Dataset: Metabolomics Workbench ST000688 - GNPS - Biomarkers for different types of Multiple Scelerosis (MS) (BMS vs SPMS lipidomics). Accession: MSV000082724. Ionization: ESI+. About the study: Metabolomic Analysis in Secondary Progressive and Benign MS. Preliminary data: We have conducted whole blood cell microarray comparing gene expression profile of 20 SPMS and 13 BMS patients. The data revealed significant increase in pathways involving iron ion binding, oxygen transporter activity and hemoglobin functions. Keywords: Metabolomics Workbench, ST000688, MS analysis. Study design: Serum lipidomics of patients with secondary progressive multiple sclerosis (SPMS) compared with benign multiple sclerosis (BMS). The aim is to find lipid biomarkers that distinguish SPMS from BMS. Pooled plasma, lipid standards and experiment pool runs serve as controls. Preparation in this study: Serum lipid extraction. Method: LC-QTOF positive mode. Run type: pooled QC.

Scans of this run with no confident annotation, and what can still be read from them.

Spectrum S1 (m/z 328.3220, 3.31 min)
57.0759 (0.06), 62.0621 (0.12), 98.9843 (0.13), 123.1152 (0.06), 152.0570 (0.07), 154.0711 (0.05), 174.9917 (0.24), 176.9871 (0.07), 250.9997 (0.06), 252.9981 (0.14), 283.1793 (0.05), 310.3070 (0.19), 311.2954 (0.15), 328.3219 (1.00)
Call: The ion is C20H42NO2+.

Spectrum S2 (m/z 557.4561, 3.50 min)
59.0616 (0.01), 105.0708 (0.01) C8H9+, 205.1957 (0.01) C15H25+, 303.2332 (0.02) C20H31O2+, 319.2628 (0.01) C21H35O2+, 321.2872 (0.03), 425.3381 (0.01) C29H45O2+, 451.3539 (0.03), 473.3607 (0.03) C30H49O4+ loss of C6H12, 487.3800 (0.01) C31H51O4+ loss of C5H10, 521.4304 (0.03) C36H57O2+ loss of 2 H2O, 539.4130 (0.02), 539.4422 (0.03) C36H59O3+ loss of H2O, 557.4552 (1.00) C36H61O4+ precursor
Call: Ion formula probably C36H61O4+.

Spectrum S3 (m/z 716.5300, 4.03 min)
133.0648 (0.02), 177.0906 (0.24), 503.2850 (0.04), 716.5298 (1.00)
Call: Formula candidates: C39H74NO10+ (74% of fragment height).
